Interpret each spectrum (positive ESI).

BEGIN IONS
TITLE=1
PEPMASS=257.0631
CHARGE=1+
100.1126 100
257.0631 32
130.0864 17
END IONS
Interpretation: Composition C9H14NaO7+; not identified further. Another ion of the same compound would help confirm this. Some main peaks are unassigned, so the spectrum may be mixed. Eluted at 3.6 min.

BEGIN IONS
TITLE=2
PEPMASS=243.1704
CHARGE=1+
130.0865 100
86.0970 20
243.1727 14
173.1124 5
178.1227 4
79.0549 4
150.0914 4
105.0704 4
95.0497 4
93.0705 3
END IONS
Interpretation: Likely formula C12H22N2O3 ([M+H]+, ion C12H23N2O3+). (p = 0.88). Eluted at 3.7 min.
Peaks: m/z 243.1727 precursor; m/z 130.0865 C6H12NO2+; m/z 86.0970 C5H12N+

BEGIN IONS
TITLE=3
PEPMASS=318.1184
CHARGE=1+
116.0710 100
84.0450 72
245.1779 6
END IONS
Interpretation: Best ion formula, uncertain: C13H20NO8+. (p = 0.62). Eluted at 3.8 min.
Peaks: m/z 116.0710 C5H10NO2+; m/z 84.0450 C4H6NO+

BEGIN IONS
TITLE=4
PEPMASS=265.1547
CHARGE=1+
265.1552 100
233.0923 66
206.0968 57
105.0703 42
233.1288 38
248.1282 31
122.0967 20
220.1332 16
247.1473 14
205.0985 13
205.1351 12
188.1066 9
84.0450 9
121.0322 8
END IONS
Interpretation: Likely formula C14H20N2O3 ([M+H]+, ion C14H21N2O3+). (p = 0.86). Eluted at 4.1 min.
Peaks: m/z 265.1552 precursor; m/z 248.1282 C14H18NO3+ loss of NH3; m/z 233.1288 C13H17N2O2+ loss of CH4O; m/z 220.1332 C13H18NO2+ loss of CH3NO; m/z 205.1351 C12H17N2O+ loss of C2H4O2; m/z 205.0985 C11H13N2O2+ loss of C3H8O; m/z 188.1066 C12H14NO+ loss of C2H7NO2; m/z 122.0967 C8H12N+; m/z 105.0703 C8H9+; m/z 84.0450 C4H6NO+

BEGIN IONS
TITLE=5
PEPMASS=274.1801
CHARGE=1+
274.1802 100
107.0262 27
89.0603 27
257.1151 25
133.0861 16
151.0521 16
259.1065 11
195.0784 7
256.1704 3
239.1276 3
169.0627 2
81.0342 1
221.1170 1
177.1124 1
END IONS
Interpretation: Best ion formula, uncertain: C17H24NO2+. Eluted at 4.1 min.

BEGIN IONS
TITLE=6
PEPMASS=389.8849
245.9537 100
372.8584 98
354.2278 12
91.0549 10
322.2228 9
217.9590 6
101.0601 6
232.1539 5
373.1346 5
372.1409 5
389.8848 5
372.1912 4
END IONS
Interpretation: Mass differences fit NH3 to 372.8584. Fragments with one fitting formula: 101.0601 C5H9O2+, 91.0549 C7H7+. Eluted at 4.2 min.

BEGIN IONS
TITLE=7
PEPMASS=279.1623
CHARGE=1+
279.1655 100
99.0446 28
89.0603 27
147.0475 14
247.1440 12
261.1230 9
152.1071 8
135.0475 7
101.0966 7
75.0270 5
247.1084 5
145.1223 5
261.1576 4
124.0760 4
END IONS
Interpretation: Fragments with one fitting formula: 145.1223 C8H17O2+, 101.0966 C6H13O+, 89.0603 C4H9O2+. Eluted at 4.3 min.

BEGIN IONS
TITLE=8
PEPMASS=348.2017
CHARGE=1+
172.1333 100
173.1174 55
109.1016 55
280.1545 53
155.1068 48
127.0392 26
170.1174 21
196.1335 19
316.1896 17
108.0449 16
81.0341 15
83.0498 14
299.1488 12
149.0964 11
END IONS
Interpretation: Best ion formula, uncertain: C16H30NO7+. (p = 0.81). Eluted at 4.3 min.
Peaks: m/z 299.1488 C15H23O6+ loss of CH7NO; m/z 280.1545 C15H22NO4+ loss of CH8O3; m/z 196.1335 C11H18NO2+; m/z 173.1174 C9H17O3+; m/z 172.1333 C9H18NO2+; m/z 170.1174 C9H16NO2+; m/z 155.1068 C9H15O2+; m/z 149.0964 C10H13O+; m/z 127.0392 C6H7O3+; m/z 109.1016 C8H13+; m/z 108.0449 C6H6NO+; m/z 83.0498 C5H7O+; m/z 81.0341 C5H5O+

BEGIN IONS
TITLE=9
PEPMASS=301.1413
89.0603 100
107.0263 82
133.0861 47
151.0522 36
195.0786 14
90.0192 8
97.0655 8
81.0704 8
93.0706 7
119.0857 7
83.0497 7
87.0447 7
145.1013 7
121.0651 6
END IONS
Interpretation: Likely formula C12H25ClO6 ([M+H]+, ion C12H26ClO6+). (p = 0.90). Eluted at 4.4 min.
Ranked candidates for C12H25ClO6 [M+H]+: OCCOCCOCCOCCOCCOCCCl: 0.48; not listed: 0.52
Peaks: m/z 195.0786 C8H16ClO3+; m/z 151.0522 C6H12ClO2+; m/z 145.1013 C11H13+; m/z 121.0651 C8H9O+; m/z 119.0857 C9H11+; m/z 107.0263 C4H8ClO+; m/z 97.0655 C6H9O+; m/z 93.0706 C7H9+; m/z 89.0603 C4H9O2+; m/z 87.0447 C4H7O2+; m/z 83.0497 C5H7O+; m/z 81.0704 C6H9+

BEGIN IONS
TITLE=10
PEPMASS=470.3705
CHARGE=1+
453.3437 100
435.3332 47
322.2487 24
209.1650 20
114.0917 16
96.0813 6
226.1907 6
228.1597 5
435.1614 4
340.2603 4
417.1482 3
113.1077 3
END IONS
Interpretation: [M+NH4]+ of C24H44N4O4; best candidate, uncertain: O=C1CCCCCNC(=O)CCCCCNC(=O)CCCCCNC(=O)CCCCCN1. (p = 0.62). Eluted at 4.5 min.
Ranked candidates for C24H44N4O4 [M+NH4]+: O=C1CCCCCNC(=O)CCCCCNC(=O)CCCCCNC(=O)CCCCCN1: 0.62; not listed: 0.38
Peaks: m/z 453.3437 C24H45N4O4+ loss of NH3; m/z 435.3332 C24H43N4O3+ loss of H2O + NH3; m/z 228.1597 C12H22NO3+; m/z 209.1650 C12H21N2O+; m/z 114.0917 C6H12NO+; m/z 96.0813 C6H10N+

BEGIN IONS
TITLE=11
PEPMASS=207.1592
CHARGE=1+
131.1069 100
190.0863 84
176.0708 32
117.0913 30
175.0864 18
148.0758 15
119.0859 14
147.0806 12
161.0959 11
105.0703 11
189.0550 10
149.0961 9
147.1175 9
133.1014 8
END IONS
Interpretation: Likely formula C10H22O4 ([M+H]+, ion C10H23O4+). Eluted at 4.5 min.

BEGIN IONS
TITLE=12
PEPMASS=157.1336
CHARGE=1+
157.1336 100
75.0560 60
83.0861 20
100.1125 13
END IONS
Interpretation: [M+H]+ of C8H16N2O; best candidate, uncertain: 1-cyclohexyl-3-methylurea, CNC(=O)NC1CCCCC1. (p = 0.61). Eluted at 4.6 min.
Ranked candidates for C8H16N2O [M+H]+: 1-cyclohexyl-3-methylurea, CNC(=O)NC1CCCCC1: 0.61; not listed: 0.39
Peaks: m/z 157.1336 precursor; m/z 100.1125 C6H14N+ loss of C2H3NO; m/z 83.0861 C6H11+ loss of C2H6N2O; m/z 75.0560 C2H7N2O+ loss of C6H10

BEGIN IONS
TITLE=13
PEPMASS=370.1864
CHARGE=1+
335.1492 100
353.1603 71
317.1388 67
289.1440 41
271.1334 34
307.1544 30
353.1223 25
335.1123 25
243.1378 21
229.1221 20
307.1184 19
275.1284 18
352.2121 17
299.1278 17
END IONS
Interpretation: Mass differences fit NH3 to 353.1603, H2O + NH3 to 335.1492. Candidate ion formulas, none certain: C18H28NO7+, score 0.79. If C18H28NO7+: main product ions: 353.1603 C18H25O7+, 335.1492 C18H23O6+, 317.1388 C18H21O5+, 307.1544 C17H23O5+, 307.1184 C16H19O6+, 299.1278 C18H19O4+, 289.1440 C17H21O4+, 275.1284 C16H19O4+, 271.1334 C17H19O3+, 243.1378 C16H19O2+, 229.1221 C15H17O2+. Eluted at 4.7 min.

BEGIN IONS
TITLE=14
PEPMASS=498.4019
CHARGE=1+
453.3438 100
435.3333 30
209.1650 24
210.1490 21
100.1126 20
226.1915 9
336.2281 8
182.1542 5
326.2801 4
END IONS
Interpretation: Fragments with one fitting formula: 100.1126 C6H14N+. Eluted at 4.7 min.

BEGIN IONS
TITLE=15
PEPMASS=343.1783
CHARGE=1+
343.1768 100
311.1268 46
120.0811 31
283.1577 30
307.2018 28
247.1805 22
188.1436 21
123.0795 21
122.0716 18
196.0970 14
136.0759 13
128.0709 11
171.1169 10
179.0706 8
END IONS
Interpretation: Mass differences fit HCl to 307.2018, C2H4O2 to 283.1577. Fragments with one fitting formula: 171.1169 C13H15+, 136.0759 C8H10NO+, 128.0709 C6H10NO2+, 122.0716 C6H8N3+, 120.0811 C8H10N+. Eluted at 4.7 min.

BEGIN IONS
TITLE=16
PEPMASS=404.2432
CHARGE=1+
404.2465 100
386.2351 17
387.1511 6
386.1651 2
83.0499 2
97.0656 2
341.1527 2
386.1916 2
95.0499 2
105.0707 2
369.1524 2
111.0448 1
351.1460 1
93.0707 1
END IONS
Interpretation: Composition C23H34NO5+; not identified further. Eluted at 4.8 min.

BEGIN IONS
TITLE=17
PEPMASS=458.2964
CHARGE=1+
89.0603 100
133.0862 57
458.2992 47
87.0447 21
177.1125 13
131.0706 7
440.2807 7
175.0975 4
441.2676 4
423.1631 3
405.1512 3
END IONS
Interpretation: Likely formula C20H40O10 ([M+NH4]+, ion C20H44NO10+). (p = 0.90). Eluted at 4.8 min.
Ranked candidates: 1,4,7,10,13,16,19,22,25,28-decaoxacyclotriacontane, C1COCCOCCOCCOCCOCCOCCOCCOCCOCCO1 as [M+NH4]+: 0.15; NCCOCCOCCOCCOCCOCCOCCOCCOCCOCCO as [M+H]+: 0.11; C=COCCOCCOCCOCCOCCOCCOCCOCCOCCO as [M+NH4]+ (in silico): 0.08; not listed: 0.66
Peaks: m/z 458.2992 precursor; m/z 177.1125 C8H17O4+; m/z 175.0975 C8H15O4+; m/z 131.0706 C6H11O3+; m/z 89.0603 C4H9O2+; m/z 87.0447 C4H7O2+

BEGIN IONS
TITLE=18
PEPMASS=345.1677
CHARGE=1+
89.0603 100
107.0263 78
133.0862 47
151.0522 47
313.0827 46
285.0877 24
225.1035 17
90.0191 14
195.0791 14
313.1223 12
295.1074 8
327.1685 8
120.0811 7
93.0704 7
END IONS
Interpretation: Likely formula C14H29ClO7 ([M+H]+, ion C14H30ClO7+). (p = 0.73). Eluted at 4.8 min.
Ranked candidates for C14H29ClO7 [M+H]+: OCCOCCOCCOCCOCCOCCOCCCl: 0.56; not listed: 0.44
Peaks: m/z 195.0791 C8H16ClO3+; m/z 151.0522 C6H12ClO2+; m/z 107.0263 C4H8ClO+; m/z 93.0704 C7H9+; m/z 89.0603 C4H9O2+

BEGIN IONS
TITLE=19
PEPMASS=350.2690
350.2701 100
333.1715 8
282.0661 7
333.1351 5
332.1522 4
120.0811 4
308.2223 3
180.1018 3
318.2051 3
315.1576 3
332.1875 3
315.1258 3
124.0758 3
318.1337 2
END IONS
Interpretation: Mass differences fit C3H6 to 308.2223. Fragments with one fitting formula: 124.0758 C7H10NO+, 120.0811 C8H10N+. Eluted at 4.9 min.

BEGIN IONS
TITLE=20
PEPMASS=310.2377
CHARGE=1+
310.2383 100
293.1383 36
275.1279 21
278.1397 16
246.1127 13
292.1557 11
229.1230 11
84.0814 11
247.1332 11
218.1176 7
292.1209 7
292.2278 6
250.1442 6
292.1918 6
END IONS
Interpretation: Composition C18H32NO3+; not identified further. Another ion of the same compound would help confirm this. Eluted at 5.1 min.

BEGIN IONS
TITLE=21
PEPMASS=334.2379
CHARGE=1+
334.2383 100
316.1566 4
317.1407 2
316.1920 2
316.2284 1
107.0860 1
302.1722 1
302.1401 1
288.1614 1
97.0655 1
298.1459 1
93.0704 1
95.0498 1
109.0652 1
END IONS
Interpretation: Best ion formula, uncertain: C20H32NO3+. (p = 0.87). Eluted at 5.1 min.
Peaks: m/z 334.2383 precursor; m/z 316.2284 C20H30NO2+ loss of H2O; m/z 109.0652 C7H9O+; m/z 107.0860 C8H11+; m/z 97.0655 C6H9O+; m/z 95.0498 C6H7O+; m/z 93.0704 C7H9+

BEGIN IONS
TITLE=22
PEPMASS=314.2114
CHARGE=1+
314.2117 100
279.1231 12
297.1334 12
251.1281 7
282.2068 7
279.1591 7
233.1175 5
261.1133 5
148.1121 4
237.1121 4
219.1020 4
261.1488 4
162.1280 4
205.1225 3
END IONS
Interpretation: Fragments with one fitting formula: 162.1280 C11H16N+, 148.1121 C10H14N+. Eluted at 5.3 min.

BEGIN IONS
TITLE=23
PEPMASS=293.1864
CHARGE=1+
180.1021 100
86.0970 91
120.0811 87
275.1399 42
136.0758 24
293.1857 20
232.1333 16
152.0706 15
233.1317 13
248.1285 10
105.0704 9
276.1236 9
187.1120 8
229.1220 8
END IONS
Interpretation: Tentatively COC(=O)C(Cc1ccccc1)NC(=O)C(N)CC(C)C or a related isomer (C16H24N2O3, [M+H]+). (p = 0.51). Eluted at 5.4 min.
Ranked candidates for C16H24N2O3 [M+H]+: COC(=O)C(Cc1ccccc1)NC(=O)C(N)CC(C)C: 0.39; not listed: 0.61
Peaks: m/z 293.1857 precursor; m/z 248.1285 C14H18NO3+ loss of C2H7N; m/z 232.1333 C14H18NO2+ loss of C2H7NO; m/z 229.1220 C15H17O2+ loss of CH8N2O; m/z 187.1120 C13H15O+; m/z 180.1021 C10H14NO2+; m/z 152.0706 C8H10NO2+; m/z 136.0758 C8H10NO+; m/z 120.0811 C8H10N+; m/z 105.0704 C8H9+; m/z 86.0970 C5H12N+

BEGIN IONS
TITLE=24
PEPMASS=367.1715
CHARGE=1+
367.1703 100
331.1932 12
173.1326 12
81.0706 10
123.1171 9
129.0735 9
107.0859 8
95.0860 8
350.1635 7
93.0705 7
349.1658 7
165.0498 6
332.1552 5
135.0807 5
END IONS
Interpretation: Fragments with one fitting formula: 173.1326 C13H17+, 135.0807 C9H11O+, 123.1171 C9H15+, 107.0859 C8H11+, 95.0860 C7H11+, 93.0705 C7H9+, 81.0706 C6H9+. Eluted at 5.4 min.

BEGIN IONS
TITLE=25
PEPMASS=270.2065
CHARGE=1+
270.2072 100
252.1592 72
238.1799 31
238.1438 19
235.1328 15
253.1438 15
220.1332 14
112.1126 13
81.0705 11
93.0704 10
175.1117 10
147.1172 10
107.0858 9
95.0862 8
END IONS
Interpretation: Best ion formula, uncertain: C15H28NO3+. Eluted at 5.5 min.

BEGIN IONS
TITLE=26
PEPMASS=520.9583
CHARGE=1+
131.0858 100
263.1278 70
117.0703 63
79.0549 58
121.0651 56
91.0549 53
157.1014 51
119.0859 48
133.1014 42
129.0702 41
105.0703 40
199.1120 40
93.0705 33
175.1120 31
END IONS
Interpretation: Fragments with one fitting formula: 157.1014 C12H13+, 131.0858 C10H11+, 129.0702 C10H9+, 121.0651 C8H9O+, 119.0859 C9H11+, 117.0703 C9H9+, 105.0703 C8H9+, 93.0705 C7H9+, 91.0549 C7H7+. Eluted at 5.6 min.

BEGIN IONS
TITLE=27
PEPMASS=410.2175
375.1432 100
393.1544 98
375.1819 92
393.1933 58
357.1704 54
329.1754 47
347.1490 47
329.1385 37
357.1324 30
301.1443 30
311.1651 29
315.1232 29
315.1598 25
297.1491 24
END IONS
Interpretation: Likely formula C21H28O7 ([M+NH4]+, ion C21H32NO7+). (p = 0.97). Eluted at 5.9 min.
Peaks: m/z 375.1819 C21H27O6+ loss of H2O + NH3; m/z 357.1704 C21H25O5+ loss of 2 H2O + NH3; m/z 347.1490 C19H23O6+ loss of C2H9NO; m/z 329.1754 C20H25O4+ loss of CH7NO3; m/z 329.1385 C19H21O5+ loss of C2H11NO2; m/z 315.1598 C19H23O4+ loss of C2H9NO3; m/z 315.1232 C18H19O5+ loss of C3H13NO2; m/z 311.1651 C20H23O3+ loss of CH9NO4; m/z 301.1443 C18H21O4+; m/z 297.1491 C19H21O3+

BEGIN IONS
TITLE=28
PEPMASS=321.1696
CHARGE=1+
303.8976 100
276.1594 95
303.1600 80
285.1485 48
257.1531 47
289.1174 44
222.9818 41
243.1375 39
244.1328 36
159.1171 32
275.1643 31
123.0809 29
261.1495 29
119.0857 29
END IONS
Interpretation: Mass differences fit H2O to 303.1600, 2 H2O to 285.1485, CH2O2 to 275.1643, C6H10O5 to 159.1171. Fragments with one fitting formula: 159.1171 C12H15+, 123.0809 C8H11O+, 119.0857 C9H11+. Eluted at 5.9 min.

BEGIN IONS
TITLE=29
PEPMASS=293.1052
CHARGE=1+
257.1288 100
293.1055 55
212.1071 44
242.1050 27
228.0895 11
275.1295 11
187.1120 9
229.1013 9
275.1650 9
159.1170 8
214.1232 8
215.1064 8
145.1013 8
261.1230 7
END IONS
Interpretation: Likely formula C15H17ClN2O2 ([M+H]+, ion C15H18ClN2O2+). (p = 0.73). Eluted at 6.0 min.
Peaks: m/z 293.1055 precursor; m/z 257.1288 C15H17N2O2+ loss of HCl; m/z 215.1064 C14H15O2+ loss of CH3ClN2; m/z 214.1232 C14H16NO+ loss of CH2ClNO; m/z 212.1071 C14H14NO+ loss of CH4ClNO; m/z 187.1120 C13H15O+; m/z 159.1170 C12H15+; m/z 145.1013 C11H13+

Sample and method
Source given for the study: environmental samples
MS platform: Q Exactive
This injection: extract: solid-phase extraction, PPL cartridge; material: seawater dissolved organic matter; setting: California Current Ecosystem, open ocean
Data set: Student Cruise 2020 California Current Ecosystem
